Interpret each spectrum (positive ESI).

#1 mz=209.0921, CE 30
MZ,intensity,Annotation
209.093,100,C10H13N2O3+ precursor
164.072,45,C9H10NO2+ loss of CH3NO
152.072,44,C8H10NO2+ loss of C2H3NO
123.064,31,
181.099,30,C9H13N2O2+ loss of CO
177.056,29,
122.061,25,C7H8NO+ loss of C3H5NO2
70.066,20,C4H8N+
191.083,18,C10H11N2O2+ loss of H2O
163.096,16,
192.067,16,C10H10NO3+ loss of NH3
149.060,15,C9H9O2+ loss of CH4N2O
84.081,14,C5H10N+
72.045,13,C3H6NO+
180.067,11,C9H10NO3+ loss of CH3N
110.061,10,C6H8NO+ loss of C4H5NO2
121.065,10,C8H9O+ loss of C2H4N2O2
181.134,10,
110.072,10,
149.080,9,
191.119,9,
163.088,8,C9H11N2O+ loss of CH2O2
Result: C10H13N2O3+; most likely C10H12N2O3 as [M+H]+. No structure assigned. Estimated probability 0.74.

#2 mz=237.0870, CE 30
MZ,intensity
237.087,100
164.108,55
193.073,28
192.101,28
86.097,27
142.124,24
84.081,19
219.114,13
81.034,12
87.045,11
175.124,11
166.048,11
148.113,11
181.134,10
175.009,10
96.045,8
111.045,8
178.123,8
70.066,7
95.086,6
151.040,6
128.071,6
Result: Tentative composition C11H13N2O4+. This scan alone may not settle the call.

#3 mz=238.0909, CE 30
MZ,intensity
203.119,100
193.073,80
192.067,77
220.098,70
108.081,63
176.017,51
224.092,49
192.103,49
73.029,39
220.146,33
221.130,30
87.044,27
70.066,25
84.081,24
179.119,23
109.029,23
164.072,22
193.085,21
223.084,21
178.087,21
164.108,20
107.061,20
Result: By mass alone: 164.108 C10H14NO+, 109.029 C6H5O2+, 108.081 C7H10N+, 87.044 C4H7O2+, 84.081 C5H10N+, 73.029 C3H5O2+, 70.066 C4H8N+. Commonly read as 84.081 (lysine or pipecolate immonium), 70.066 (proline immonium), though other structures fit. No confident formula. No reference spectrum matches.

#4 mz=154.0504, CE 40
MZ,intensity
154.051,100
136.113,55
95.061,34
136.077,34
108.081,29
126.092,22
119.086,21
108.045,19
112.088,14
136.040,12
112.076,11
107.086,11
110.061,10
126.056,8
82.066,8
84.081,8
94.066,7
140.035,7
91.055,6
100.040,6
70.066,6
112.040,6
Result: C7H8NO3+; most likely C7H7NO3 as [M+H]+. No structure assigned.

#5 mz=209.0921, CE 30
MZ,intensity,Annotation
209.093,100,C10H13N2O3+ precursor
152.072,67,C8H10NO2+ loss of C2H3NO
164.072,52,C9H10NO2+ loss of CH3NO
177.056,41,
122.061,39,C7H8NO+ loss of C3H5NO2
181.098,35,C9H13N2O2+ loss of CO
123.064,31,
70.066,27,C4H8N+
163.096,25,
121.066,18,C8H9O+ loss of C2H4N2O2
191.083,18,C10H11N2O2+ loss of H2O
149.061,17,C9H9O2+ loss of CH4N2O
123.092,15,C7H11N2+ loss of C3H2O3
72.045,14,C3H6NO+
87.045,14,C4H7O2+
84.081,14,C5H10N+
164.119,13,
192.067,13,C10H10NO3+ loss of NH3
110.072,12,
110.061,12,C6H8NO+ loss of C4H5NO2
191.119,10,
180.067,10,C9H10NO3+ loss of CH3N
Result: C10H13N2O3+; most likely C10H12N2O3 as [M+H]+. No structure assigned. Estimated probability 0.74.

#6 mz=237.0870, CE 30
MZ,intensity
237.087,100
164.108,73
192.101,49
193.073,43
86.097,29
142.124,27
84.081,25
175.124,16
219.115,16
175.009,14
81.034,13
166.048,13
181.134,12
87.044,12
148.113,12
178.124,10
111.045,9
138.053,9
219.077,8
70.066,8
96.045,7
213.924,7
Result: Tentative composition C11H13N2O4+. This scan alone may not settle the call.

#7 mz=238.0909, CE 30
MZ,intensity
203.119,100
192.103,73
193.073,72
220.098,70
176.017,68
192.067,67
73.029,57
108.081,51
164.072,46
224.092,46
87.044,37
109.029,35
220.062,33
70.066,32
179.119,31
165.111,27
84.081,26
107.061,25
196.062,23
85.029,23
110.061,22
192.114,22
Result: By mass alone: 110.061 C6H8NO+, 109.029 C6H5O2+, 108.081 C7H10N+, 87.044 C4H7O2+, 85.029 C4H5O2+, 84.081 C5H10N+, 73.029 C3H5O2+, 70.066 C4H8N+. Commonly read as 84.081 (lysine or pipecolate immonium), 70.066 (proline immonium), though other structures fit. No confident formula. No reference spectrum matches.

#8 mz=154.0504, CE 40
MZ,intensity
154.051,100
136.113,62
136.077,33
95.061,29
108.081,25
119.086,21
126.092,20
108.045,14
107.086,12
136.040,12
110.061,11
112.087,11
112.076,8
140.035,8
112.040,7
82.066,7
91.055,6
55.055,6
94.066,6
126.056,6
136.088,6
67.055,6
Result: C7H8NO3+; most likely C7H7NO3 as [M+H]+. No structure assigned.

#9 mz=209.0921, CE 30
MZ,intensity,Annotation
209.093,100,C10H13N2O3+ precursor
164.072,50,C9H10NO2+ loss of CH3NO
152.072,50,C8H10NO2+ loss of C2H3NO
177.056,49,
123.064,45,
87.045,37,C4H7O2+
181.098,33,C9H13N2O2+ loss of CO
123.093,33,C7H11N2+ loss of C3H2O3
122.061,33,C7H8NO+ loss of C3H5NO2
110.072,22,
149.061,21,C9H9O2+ loss of CH4N2O
70.066,21,C4H8N+
163.096,21,
121.065,16,C8H9O+ loss of C2H4N2O2
191.082,16,C10H11N2O2+ loss of H2O
84.081,15,C5H10N+
192.067,13,C10H10NO3+ loss of NH3
72.045,13,C3H6NO+
164.119,12,
191.071,10,
191.119,10,
125.072,10,
Result: C10H13N2O3+; most likely C10H12N2O3 as [M+H]+. No structure assigned. Estimated probability 0.74.

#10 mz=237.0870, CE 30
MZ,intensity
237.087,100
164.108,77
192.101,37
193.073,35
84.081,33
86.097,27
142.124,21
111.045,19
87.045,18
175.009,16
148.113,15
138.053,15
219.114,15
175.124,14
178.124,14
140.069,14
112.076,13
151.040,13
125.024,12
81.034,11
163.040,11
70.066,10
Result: Tentative composition C11H13N2O4+. This scan alone may not settle the call.

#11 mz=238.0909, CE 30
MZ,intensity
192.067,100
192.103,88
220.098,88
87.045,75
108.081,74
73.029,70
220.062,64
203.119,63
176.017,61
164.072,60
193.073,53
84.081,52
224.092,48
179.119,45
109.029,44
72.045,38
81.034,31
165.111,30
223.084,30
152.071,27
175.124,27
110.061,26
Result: By mass alone: 152.071 C8H10NO2+, 110.061 C6H8NO+, 109.029 C6H5O2+, 108.081 C7H10N+, 87.045 C4H7O2+, 84.081 C5H10N+, 81.034 C5H5O+, 73.029 C3H5O2+, 72.045 C3H6NO+. Commonly read as 84.081 (lysine or pipecolate immonium), though other structures fit. No confident formula. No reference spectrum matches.

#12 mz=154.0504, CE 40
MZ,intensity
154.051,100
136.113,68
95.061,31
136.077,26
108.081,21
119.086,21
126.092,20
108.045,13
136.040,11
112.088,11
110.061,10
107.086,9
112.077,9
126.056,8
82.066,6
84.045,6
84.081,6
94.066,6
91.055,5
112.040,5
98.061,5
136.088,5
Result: C7H8NO3+; most likely C7H7NO3 as [M+H]+. No structure assigned.

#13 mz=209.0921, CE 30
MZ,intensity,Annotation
209.093,100,C10H13N2O3+ precursor
87.045,57,C4H7O2+
123.092,53,C7H11N2+ loss of C3H2O3
123.064,52,
177.056,50,
164.072,43,C9H10NO2+ loss of CH3NO
181.098,41,C9H13N2O2+ loss of CO
152.072,35,C8H10NO2+ loss of C2H3NO
122.061,34,C7H8NO+ loss of C3H5NO2
70.066,29,C4H8N+
149.061,28,C9H9O2+ loss of CH4N2O
164.119,23,
121.066,22,C8H9O+ loss of C2H4N2O2
110.072,20,
191.082,19,C10H11N2O2+ loss of H2O
72.045,17,C3H6NO+
84.081,17,C5H10N+
163.096,14,
191.071,13,
181.135,12,
163.113,11,
125.071,11,
Result: C10H13N2O3+; most likely C10H12N2O3 as [M+H]+. No structure assigned. Estimated probability 0.82.

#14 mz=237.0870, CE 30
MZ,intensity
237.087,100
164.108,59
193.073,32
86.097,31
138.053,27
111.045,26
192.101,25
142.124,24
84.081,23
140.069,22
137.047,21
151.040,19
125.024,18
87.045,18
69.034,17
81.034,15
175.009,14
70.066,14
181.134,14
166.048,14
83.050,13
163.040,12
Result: Tentative composition C11H13N2O4+. This scan alone may not settle the call.

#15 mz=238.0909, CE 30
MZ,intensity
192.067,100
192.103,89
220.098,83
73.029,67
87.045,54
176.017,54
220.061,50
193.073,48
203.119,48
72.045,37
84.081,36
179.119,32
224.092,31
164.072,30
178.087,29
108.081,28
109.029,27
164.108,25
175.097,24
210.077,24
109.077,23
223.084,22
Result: By mass alone: 164.108 C10H14NO+, 109.029 C6H5O2+, 108.081 C7H10N+, 87.045 C4H7O2+, 84.081 C5H10N+, 73.029 C3H5O2+, 72.045 C3H6NO+. Commonly read as 84.081 (lysine or pipecolate immonium), though other structures fit. No confident formula. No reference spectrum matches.

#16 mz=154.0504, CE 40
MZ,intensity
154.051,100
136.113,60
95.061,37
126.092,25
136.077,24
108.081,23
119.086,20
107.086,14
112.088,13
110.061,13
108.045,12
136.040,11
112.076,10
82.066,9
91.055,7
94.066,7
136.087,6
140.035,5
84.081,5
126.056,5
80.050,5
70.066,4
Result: C7H8NO3+; most likely C7H7NO3 as [M+H]+. No structure assigned.

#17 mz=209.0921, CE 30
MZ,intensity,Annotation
209.093,100,C10H13N2O3+ precursor
87.045,85,C4H7O2+
123.092,83,C7H11N2+ loss of C3H2O3
177.056,44,
181.098,43,C9H13N2O2+ loss of CO
123.064,42,
122.061,37,C7H8NO+ loss of C3H5NO2
152.072,29,C8H10NO2+ loss of C2H3NO
70.066,28,C4H8N+
149.060,25,C9H9O2+ loss of CH4N2O
164.072,24,C9H10NO2+ loss of CH3NO
121.065,24,C8H9O+ loss of C2H4N2O2
191.083,24,C10H11N2O2+ loss of H2O
110.072,18,
164.119,18,
72.045,17,C3H6NO+
163.087,15,C9H11N2O+ loss of CH2O2
163.096,14,
149.080,13,
84.081,12,C5H10N+
180.067,11,C9H10NO3+ loss of CH3N
191.071,11,
Result: C10H13N2O3+; most likely C10H12N2O3 as [M+H]+. No structure assigned. Estimated probability 0.82.

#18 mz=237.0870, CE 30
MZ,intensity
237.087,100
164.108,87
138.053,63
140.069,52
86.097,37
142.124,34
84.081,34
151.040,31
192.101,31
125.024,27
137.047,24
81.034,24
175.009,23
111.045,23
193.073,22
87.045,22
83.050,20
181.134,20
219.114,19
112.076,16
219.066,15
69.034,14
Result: Tentative composition C11H13N2O4+. This scan alone may not settle the call.

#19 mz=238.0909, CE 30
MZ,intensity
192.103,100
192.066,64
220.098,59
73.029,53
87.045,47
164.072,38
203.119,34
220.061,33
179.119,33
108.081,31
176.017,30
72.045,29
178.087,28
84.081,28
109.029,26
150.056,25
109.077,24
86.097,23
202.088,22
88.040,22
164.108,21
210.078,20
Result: By mass alone: 164.108 C10H14NO+, 109.029 C6H5O2+, 108.081 C7H10N+, 88.040 C3H6NO2+, 87.045 C4H7O2+, 86.097 C5H12N+, 84.081 C5H10N+, 73.029 C3H5O2+, 72.045 C3H6NO+. Commonly read as 86.097 (leucine or isoleucine immonium), 84.081 (lysine or pipecolate immonium), though other structures fit. No confident formula. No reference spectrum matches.

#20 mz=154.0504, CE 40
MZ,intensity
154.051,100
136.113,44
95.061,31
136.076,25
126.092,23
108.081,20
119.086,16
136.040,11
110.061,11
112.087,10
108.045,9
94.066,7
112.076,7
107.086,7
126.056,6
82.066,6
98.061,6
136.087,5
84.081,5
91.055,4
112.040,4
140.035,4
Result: C7H8NO3+; most likely C7H7NO3 as [M+H]+. No structure assigned.

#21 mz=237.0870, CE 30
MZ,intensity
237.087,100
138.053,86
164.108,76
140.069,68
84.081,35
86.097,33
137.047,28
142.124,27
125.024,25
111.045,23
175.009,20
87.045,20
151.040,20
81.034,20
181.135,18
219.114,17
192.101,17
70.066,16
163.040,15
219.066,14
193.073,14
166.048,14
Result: Tentative composition C11H13N2O4+. This scan alone may not settle the call.

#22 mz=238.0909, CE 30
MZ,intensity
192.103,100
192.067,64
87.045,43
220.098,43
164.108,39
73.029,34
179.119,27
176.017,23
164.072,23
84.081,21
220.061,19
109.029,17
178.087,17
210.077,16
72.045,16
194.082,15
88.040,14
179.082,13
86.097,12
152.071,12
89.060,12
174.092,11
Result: By mass alone: 164.108 C10H14NO+, 152.071 C8H10NO2+, 109.029 C6H5O2+, 89.060 C4H9O2+, 88.040 C3H6NO2+, 87.045 C4H7O2+, 86.097 C5H12N+, 84.081 C5H10N+, 73.029 C3H5O2+, 72.045 C3H6NO+. Commonly read as 84.081 (lysine or pipecolate immonium), though other structures fit. No confident formula. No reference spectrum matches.

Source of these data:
Acquired on: Thermo Orbitrap Exploris 480
Preparation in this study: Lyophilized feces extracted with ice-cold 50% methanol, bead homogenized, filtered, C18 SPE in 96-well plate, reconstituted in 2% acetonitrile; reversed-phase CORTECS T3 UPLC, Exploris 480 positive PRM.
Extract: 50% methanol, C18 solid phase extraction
Clinical group: ME/CFS patient
Material: feces
Sample metadata: condition: MECFS; sample source: Fecal sample
Title: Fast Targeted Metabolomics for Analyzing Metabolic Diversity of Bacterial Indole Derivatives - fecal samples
